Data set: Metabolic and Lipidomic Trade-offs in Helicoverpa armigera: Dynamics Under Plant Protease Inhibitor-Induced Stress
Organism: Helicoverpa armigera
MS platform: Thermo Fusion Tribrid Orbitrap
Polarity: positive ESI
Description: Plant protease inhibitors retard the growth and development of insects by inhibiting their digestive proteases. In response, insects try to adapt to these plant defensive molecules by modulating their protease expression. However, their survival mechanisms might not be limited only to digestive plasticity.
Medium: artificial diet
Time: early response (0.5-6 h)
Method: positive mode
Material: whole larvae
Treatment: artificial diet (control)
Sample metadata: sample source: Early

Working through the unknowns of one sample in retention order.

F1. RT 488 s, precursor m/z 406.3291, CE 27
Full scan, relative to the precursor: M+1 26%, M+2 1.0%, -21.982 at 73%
360.321;100 (C22H43NNaO+ (CH2O2 lost)), 406.326;57 (C23H45NNaO3+ precursor)
Call: Ion formula C23H45NNaO3+; adduct and structure open. This scan alone may not settle the call.
Structure candidates for C23H45NO3 [M+Na]+, most likely first: Serinolamide A, CCCCCCCCCCCCCC=CCCC(=O)N(C)C(CO)COC 0.19 | 11-(dodecanoylamino)undecanoic acid, CCCCCCCCCCCC(=O)NCCCCCCCCCCC(=O)O 0.03 | not listed 0.78

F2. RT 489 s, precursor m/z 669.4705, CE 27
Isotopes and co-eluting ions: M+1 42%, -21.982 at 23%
81.070;1 (C6H9+), 95.085;1 (C7H11+), 139.111;1 (C9H15O+), 147.116;1 (C11H15+), 226.889;3, 228.128;1, 244.899;2, 277.213;1, 278.216;1, 317.207;3 (C18H30NaO3+), 333.201;8 (C18H30NaO4+), 337.272;1 (C21H37O3+), 338.274;2, 339.287;2 (C21H39O3+), 340.290;3, 373.232;2 (C21H34NaO4+), 375.249;2 (C21H36NaO4+), 389.226;2 (C21H34NaO5+), 497.848;1, 616.495;5, 648.112;1, 669.465;100 (C39H66NaO7+ precursor)
Call: C39H66NaO7+; most likely C39H66O7 as [M+Na]+. No structure assigned. Another ion of the same compound would help confirm this.

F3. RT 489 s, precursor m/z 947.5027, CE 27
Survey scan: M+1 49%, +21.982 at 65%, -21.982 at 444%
232.906;6, 256.957;13 (C3H8NaO8P2+), 274.967;100 (C3H10NaO9P2+), 300.893;6, 337.271;94 (C21H37O3+), 337.294;5, 439.220;4, 593.220;7 (C24H44NaO11P2+), 611.231;47 (C24H46NaO12P2+)
Call: [M+Na]+ of C45H82O15P2; a weak lead is CCCCCC=CCC=CCCCCCCCC(=O)OCC(O)COP(=O)(O)OCC(O)COP(=O)(O)OCC(O)COC(=O)CCCCCCCC=CCC=CCCCCC or something close to it.
Structure candidates for C45H82O15P2 [M+Na]+, most likely first: CCCCCC=CCC=CCCCCCCCC(=O)OCC(O)COP(=O)(O)OCC(O)COP(=O)(O)OCC(O)COC(=O)CCCCCCCC=CCC=CCCCCC 0.65 | not listed 0.35

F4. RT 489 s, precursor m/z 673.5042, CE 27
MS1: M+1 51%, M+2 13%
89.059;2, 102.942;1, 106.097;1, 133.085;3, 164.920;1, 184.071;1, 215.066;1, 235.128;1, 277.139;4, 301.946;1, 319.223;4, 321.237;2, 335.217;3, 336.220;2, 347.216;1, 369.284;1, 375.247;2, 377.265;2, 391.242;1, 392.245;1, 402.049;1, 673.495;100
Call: Small ions: 133.085 C6H13O3+, 106.097 C3H12N3O+, 89.059 C4H9O2+. Commonly read as 133.085 (polyethylene glycol unit), 89.059 (polyethylene glycol unit), though other structures fit.

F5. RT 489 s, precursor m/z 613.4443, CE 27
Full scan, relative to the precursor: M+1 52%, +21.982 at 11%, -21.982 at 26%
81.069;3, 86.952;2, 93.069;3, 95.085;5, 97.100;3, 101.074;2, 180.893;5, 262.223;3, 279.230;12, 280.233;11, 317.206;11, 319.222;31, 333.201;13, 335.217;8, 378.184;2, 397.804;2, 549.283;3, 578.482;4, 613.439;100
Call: Small ions: 97.100 C7H13+, 95.085 C7H11+, 93.069 C7H9+, 81.069 C6H9+.

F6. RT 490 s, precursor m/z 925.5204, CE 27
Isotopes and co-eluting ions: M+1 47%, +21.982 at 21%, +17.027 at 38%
95.085;4 (C7H11+), 337.271;100 (C21H37O3+)
Call: Likely DLCL 36:4, CCCCCC=CC=CCCCCCCCCC(=O)OCC(O)COP(=O)(O)OCC(O)COP(=O)(O)OCC(O)COC(=O)CCCCCCCCC=CC=CCCCCC or a close isomer (C45H82O15P2, [M+H]+). Likely class: Glycerophospholipids.
Structure candidates for C45H82O15P2 [M+H]+, most likely first: DLCL 36:4, CCCCCC=CC=CCCCCCCCCC(=O)OCC(O)COP(=O)(O)OCC(O)COP(=O)(O)OCC(O)COC(=O)CCCCCCCCC=CC=CCCCCC 0.40 | not listed 0.60

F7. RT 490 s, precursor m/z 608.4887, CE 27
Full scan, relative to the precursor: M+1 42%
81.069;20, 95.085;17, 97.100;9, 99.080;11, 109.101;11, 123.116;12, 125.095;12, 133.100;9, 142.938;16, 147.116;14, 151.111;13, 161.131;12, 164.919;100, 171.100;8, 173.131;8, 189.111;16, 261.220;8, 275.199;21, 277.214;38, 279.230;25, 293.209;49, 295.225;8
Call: Small ions: 173.131 C13H17+, 171.100 C9H15O3+, 161.131 C12H17+, 151.111 C10H15O+, 147.116 C11H15+, 133.100 C10H13+, 125.095 C8H13O+, 123.116 C9H15+, 109.101 C8H13+, 99.080 C6H11O+, 97.100 C7H13+, 95.085 C7H11+, 81.069 C6H9+.

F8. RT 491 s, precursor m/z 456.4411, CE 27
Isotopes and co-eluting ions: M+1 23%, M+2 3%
85.028;3 (C4H5O2+), 200.199;39 (C12H26NO+), 218.210;2 (C12H28NO2+), 228.231;5 (C14H30NO+), 233.152;5, 255.230;3 (C16H31O2+), 283.261;31 (C18H35O2+ (C10H23NO lost)), 456.437;100 (C28H58NO3+ precursor)
Call: Best ion formula, uncertain: C28H58NO3+. This scan alone may not settle the call.
Structure candidates for C28H57NO3 [M+H]+, most likely first: 8-(4-hydroxybutylamino)octyl 2-hexyldecanoate, CCCCCCCCC(CCCCCC)C(=O)OCCCCCCCCNCCCCO 0.07 | 6-(6-hydroxyhexylamino)hexyl 2-hexyldecanoate, CCCCCCCCC(CCCCCC)C(=O)OCCCCCCNCCCCCCO 0.04 | 7-(5-hydroxypentylamino)heptyl 2-hexyldecanoate, CCCCCCCCC(CCCCCC)C(=O)OCCCCCCCNCCCCCO 0.04 | not listed 0.85
